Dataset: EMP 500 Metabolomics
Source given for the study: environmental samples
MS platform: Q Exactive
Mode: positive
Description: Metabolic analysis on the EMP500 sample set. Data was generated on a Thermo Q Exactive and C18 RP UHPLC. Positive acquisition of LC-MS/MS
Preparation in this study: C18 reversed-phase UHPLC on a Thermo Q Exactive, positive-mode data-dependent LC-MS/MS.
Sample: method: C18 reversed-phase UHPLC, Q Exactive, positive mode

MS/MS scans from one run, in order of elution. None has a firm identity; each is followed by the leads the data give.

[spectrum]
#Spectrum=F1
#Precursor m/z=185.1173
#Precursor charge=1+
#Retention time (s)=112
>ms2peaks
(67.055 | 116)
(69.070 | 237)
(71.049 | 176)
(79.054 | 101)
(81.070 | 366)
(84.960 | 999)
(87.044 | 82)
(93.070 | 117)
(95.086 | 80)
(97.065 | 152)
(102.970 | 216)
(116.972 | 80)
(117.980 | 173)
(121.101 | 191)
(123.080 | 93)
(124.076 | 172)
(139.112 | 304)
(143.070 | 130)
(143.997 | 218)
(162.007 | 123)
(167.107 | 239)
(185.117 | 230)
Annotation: Likely formula C10H16O3 ([M+H]+, ion C10H17O3+). A better scan would help confirm this. Confidence 0.81.
Possible structures for C10H16O3 [M+H]+ (probability): 0.07 CC(=O)CCCCC1CCC(=O)O1 (in silico); 0.07 3-isopropenyl-6-oxoheptanoic acid, C=C(C)C(CCC(C)=O)CC(=O)O; 0.86 something else
Annotated peaks: 67.055: C5H7+ (loss of C5H10O3); 69.070: C5H9+ (loss of C5H8O3); 71.049: C4H7O+ (loss of C6H10O2); 79.054: C6H7+ (loss of C4H10O3); 81.070: C6H9+ (loss of C4H8O3); 87.044: C4H7O2+ (loss of C6H10O); 93.070: C7H9+ (loss of C3H8O3); 95.086: C7H11+ (loss of C3H6O3); 97.065: C6H9O+ (loss of C4H8O2); 121.101: C9H13+ (loss of CH2O2 + H2O); 123.080: C8H11O+ (loss of C2H6O2); 139.112: C9H15O+ (loss of CH2O2); 143.070: C7H11O3+ (loss of C3H6); 167.107: C10H15O2+ (loss of H2O); 185.117: C10H17O3+ precursor

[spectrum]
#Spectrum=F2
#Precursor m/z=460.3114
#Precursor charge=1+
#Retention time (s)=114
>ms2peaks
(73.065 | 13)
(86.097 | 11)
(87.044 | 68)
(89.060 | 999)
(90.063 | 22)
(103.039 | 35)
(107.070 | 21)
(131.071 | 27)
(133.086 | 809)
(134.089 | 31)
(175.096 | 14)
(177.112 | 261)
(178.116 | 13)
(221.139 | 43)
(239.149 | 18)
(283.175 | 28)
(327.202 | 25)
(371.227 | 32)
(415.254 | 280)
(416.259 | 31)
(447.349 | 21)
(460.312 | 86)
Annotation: [M+NH4]+ of C20H42O10; best candidate, uncertain: PEG-10EO, CCOCCOCCOCCOCCOCCOCCOCCOCCOCCO. Likely class: Organooxygen compounds. Confidence 0.55.
Possible structures for C20H42O10 [M+NH4]+ (probability): 0.55 PEG-10EO, CCOCCOCCOCCOCCOCCOCCOCCOCCOCCO; 0.45 something else
Annotated peaks: 87.044: C4H7O2+; 89.060: C4H9O2+; 133.086: C6H13O3+; 177.112: C8H17O4+; 221.139: C10H21O5+; 415.254: C18H39O10+ (loss of C2H7N); 460.312: C20H46NO10+ precursor

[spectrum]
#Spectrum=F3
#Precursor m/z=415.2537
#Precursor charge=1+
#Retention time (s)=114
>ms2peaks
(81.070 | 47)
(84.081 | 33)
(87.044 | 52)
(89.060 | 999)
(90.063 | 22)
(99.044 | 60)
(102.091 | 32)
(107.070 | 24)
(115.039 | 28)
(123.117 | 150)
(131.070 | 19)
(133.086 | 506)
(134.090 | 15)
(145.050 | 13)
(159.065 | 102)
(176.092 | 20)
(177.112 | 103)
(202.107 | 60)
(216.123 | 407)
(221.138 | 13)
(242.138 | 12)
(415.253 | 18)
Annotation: [M+H]+ of C18H38O10, probably Nonaethylene glycol, OCCOCCOCCOCCOCCOCCOCCOCCOCCO. Likely class: Organooxygen compounds. Confidence 0.86.
Possible structures for C18H38O10 [M+H]+ (probability): 0.86 Nonaethylene glycol, OCCOCCOCCOCCOCCOCCOCCOCCOCCO; 0.14 something else
Annotated peaks: 81.070: C6H9+; 87.044: C4H7O2+; 89.060: C4H9O2+; 99.044: C5H7O2+; 123.117: C9H15+; 133.086: C6H13O3+; 159.065: C7H11O4+; 177.112: C8H17O4+; 415.253: C18H39O10+ precursor

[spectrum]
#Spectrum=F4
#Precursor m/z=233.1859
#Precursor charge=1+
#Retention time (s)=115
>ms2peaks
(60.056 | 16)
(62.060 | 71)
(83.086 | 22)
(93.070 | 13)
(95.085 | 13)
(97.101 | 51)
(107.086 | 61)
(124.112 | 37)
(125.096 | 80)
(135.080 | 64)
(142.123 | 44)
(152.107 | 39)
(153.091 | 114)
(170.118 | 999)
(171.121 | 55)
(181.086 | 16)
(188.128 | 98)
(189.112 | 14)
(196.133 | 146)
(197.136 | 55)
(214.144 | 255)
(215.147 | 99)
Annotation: Likely formula C11H21NO3 ([M+NH4]+, ion C11H25N2O3+). Confidence 0.72.
Annotated peaks: 62.060: C2H8NO+ (loss of C9H17NO2); 97.101: C7H13+ (loss of C4H12N2O3); 107.086: C8H11+ (loss of C3H14N2O3); 125.096: C8H13O+ (loss of C3H12N2O2); 142.123: C8H16NO+ (loss of C3H9NO2); 170.118: C9H16NO2+ (loss of C2H9NO); 188.128: C9H18NO3+ (loss of C2H7N)

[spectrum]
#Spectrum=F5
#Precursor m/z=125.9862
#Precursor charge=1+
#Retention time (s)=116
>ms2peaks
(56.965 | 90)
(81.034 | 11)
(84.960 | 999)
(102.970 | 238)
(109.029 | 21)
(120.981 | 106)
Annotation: Probably not a sample metabolite as such: calcium adduct ion, CaC3H4NO2+. Confidence 0.65.

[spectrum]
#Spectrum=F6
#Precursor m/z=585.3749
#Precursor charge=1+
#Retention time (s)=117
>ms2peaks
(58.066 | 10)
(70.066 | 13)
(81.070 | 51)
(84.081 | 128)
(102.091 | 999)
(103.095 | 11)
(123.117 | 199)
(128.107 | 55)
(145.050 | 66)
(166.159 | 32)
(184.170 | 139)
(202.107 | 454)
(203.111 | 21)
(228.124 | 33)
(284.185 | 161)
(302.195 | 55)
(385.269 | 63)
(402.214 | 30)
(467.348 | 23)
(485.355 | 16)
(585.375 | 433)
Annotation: Best ion formula, uncertain: C30H53N2O9+. Confidence 0.69.
Possible structures for C30H52N2O9 [M+H]+ (probability): 0.10 CC1(C)CC(OC(=O)CCC(=O)OC2CC(C)(C)N(CCOC(=O)CCC(=O)O)C(C)(C)C2)CC(C)(C)N1CCO (in silico); 0.90 something else
Annotated peaks: 81.070: C6H9+; 84.081: C5H10N+; 102.091: C5H12NO+; 123.117: C9H15+; 128.107: C7H14NO+; 145.050: C6H9O4+; 184.170: C11H22NO+; 202.107: C9H16NO4+; 284.185: C15H26NO4+; 302.195: C15H28NO5+; 385.269: C20H37N2O5+; 585.375: C30H53N2O9+ precursor

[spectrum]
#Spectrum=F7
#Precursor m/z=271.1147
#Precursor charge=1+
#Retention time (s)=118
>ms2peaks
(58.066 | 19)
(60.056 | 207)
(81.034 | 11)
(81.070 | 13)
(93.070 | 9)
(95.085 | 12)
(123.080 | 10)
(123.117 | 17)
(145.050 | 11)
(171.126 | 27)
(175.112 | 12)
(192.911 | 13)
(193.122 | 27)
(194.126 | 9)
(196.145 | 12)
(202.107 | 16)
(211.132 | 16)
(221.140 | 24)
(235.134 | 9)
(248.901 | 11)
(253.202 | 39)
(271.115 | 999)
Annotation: A weak lead: MG 8:1;O2, C11H20O6, [M+Na]+. Another ion of the same compound would help confirm this. Confidence 0.71.
Annotated peaks: 81.034: C5H5O+ (loss of C6H15NaO5); 81.070: C6H9+ (loss of C5H11NaO6); 93.070: C7H9+ (loss of C4H11NaO6); 95.085: C7H11+ (loss of C4H9NaO6); 123.080: C8H11O+ (loss of C3H9NaO5); 123.117: C9H15+ (loss of C2H5NaO6); 145.050: C6H9O4+ (loss of C5H11NaO2); 271.115: C11H20NaO6+ precursor

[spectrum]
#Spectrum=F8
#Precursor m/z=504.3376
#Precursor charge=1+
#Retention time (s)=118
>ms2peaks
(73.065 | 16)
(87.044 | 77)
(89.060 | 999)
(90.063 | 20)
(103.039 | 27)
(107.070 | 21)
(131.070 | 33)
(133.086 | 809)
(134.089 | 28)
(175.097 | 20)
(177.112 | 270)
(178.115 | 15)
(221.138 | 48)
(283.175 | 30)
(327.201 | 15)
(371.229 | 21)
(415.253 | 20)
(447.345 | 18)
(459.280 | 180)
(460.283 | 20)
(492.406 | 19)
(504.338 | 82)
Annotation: [M+NH4]+ of C22H46O11; best candidate, uncertain: CCOCCOCCOCCOCCOCCOCCOCCOCCOCCOCCO. Likely class: Organooxygen compounds. Confidence 0.64.
Possible structures for C22H46O11 [M+NH4]+ (probability): 0.64 CCOCCOCCOCCOCCOCCOCCOCCOCCOCCOCCO; 0.03 OCCOCCOCCOCCOCCCCOCCOCCOCCOCCOCCO; 0.33 something else
Annotated peaks: 87.044: C4H7O2+; 89.060: C4H9O2+; 133.086: C6H13O3+; 177.112: C8H17O4+; 221.138: C10H21O5+; 459.280: C20H43O11+ (loss of C2H7N); 504.338: C22H50NO11+ precursor

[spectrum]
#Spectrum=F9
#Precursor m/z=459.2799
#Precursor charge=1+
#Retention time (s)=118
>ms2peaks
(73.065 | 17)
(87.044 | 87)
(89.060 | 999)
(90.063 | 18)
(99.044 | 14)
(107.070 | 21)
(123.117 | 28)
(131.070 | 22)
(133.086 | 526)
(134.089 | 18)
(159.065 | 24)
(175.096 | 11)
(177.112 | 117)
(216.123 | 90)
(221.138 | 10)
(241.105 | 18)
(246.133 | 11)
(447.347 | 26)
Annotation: [M+H]+ of C20H42O11; best candidate, uncertain: decaethylene glycol, OCCOCCOCCOCCOCCOCCOCCOCCOCCOCCO. Likely class: Organooxygen compounds. Confidence 0.66.
Possible structures for C20H42O11 [M+H]+ (probability): 0.66 decaethylene glycol, OCCOCCOCCOCCOCCOCCOCCOCCOCCOCCO; 0.34 something else
Annotated peaks: 87.044: C4H7O2+; 89.060: C4H9O2+; 133.086: C6H13O3+; 177.112: C8H17O4+

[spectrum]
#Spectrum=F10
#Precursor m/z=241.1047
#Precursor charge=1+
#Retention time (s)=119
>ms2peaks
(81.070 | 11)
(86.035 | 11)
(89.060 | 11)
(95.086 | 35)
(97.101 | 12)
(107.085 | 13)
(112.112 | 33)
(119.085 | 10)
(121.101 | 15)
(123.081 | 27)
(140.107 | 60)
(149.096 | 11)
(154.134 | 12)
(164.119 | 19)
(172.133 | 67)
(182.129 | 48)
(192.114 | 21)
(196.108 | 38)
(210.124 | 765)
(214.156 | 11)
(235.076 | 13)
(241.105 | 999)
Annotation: Ion formula C10H18NaO5+; adduct and structure open. Another ion of the same compound would help confirm this.

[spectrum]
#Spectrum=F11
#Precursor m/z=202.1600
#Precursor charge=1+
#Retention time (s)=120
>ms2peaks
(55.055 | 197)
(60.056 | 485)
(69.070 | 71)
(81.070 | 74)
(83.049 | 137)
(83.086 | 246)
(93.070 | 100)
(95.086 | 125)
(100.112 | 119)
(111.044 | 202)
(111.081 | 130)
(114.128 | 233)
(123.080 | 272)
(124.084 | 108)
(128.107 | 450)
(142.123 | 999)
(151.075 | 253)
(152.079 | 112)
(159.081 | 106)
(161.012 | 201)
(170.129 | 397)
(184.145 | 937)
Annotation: Low-mass fragments fit 95.086 C7H11+, 93.070 C7H9+, 83.086 C6H11+, 81.070 C6H9+, 69.070 C5H9+, 55.055 C4H7+.

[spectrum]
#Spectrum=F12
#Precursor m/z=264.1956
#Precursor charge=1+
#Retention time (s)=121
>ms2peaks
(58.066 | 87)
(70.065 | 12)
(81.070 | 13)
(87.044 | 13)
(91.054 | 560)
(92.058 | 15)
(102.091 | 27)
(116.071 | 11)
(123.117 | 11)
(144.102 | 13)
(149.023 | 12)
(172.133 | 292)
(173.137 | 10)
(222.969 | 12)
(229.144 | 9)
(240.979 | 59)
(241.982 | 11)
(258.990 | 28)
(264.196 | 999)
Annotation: Likely formula C16H26NO2 ([M]+, ion C16H26NO2+). Confidence 0.83.
Possible structures for C16H26NO2 [M]+ (probability): 0.09 C[N+](C)(CCCCCCC(=O)O)Cc1ccccc1 (in silico); 0.06 CCCCOC(=O)CC[N+](C)(C)Cc1ccccc1 (in silico); 0.85 something else
Annotated peaks: 58.066: C3H8N+; 91.054: C7H7+ (loss of C9H19NO2); 102.091: C5H12NO+ (loss of C11H14O); 172.133: C9H18NO2+ (loss of C7H8); 264.196: C16H26NO2+ precursor

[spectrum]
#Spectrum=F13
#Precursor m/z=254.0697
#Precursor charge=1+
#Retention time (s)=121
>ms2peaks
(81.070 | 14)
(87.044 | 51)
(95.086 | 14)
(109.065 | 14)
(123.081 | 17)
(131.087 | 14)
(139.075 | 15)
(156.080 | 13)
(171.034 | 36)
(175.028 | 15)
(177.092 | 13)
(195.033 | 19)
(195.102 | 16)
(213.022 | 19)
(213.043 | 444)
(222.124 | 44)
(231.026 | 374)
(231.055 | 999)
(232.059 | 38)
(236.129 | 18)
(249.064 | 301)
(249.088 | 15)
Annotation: Likely metal adduct ion. Confidence 0.73.

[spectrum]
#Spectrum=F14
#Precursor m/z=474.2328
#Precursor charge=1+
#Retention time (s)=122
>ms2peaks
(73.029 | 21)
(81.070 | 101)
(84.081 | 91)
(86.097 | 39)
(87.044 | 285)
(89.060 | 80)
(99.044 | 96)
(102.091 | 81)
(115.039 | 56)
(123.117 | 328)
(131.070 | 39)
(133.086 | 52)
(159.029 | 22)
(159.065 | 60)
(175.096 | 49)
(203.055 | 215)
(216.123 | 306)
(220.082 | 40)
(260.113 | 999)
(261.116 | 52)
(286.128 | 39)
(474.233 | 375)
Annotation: Best ion formula, uncertain: C22H36NO10+. Confidence 0.70.
Annotated peaks: 81.070: C6H9+; 84.081: C5H10N+; 87.044: C4H7O2+; 89.060: C4H9O2+; 99.044: C5H7O2+; 102.091: C5H12NO+; 115.039: C5H7O3+; 123.117: C9H15+; 133.086: C6H13O3+; 159.065: C7H11O4+; 175.096: C8H15O4+; 203.055: C8H11O6+; 216.123: C10H18NO4+; 220.082: C8H14NO6+; 260.113: C11H18NO6+; 474.233: C22H36NO10+ precursor

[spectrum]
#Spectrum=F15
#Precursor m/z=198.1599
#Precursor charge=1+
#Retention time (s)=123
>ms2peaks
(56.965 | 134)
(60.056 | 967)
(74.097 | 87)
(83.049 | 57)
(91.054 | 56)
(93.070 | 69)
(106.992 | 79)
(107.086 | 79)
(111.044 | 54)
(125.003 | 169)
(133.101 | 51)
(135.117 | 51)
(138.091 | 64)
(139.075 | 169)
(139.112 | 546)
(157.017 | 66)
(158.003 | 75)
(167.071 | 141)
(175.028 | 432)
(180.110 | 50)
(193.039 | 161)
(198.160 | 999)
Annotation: Best ion formula, uncertain: C10H20N3O+. This spectrum alone may not be enough to confirm it. Confidence 0.69.
Annotated peaks: 74.097: C4H12N+ (loss of C6H8N2O); 83.049: C5H7O+ (loss of C5H13N3); 91.054: C7H7+ (loss of C3H13N3O); 93.070: C7H9+ (loss of C3H11N3O); 107.086: C8H11+ (loss of C2H9N3O); 138.091: C8H12NO+ (loss of C2H8N2); 139.112: C9H15O+ (loss of CH5N3); 198.160: C10H20N3O+ precursor
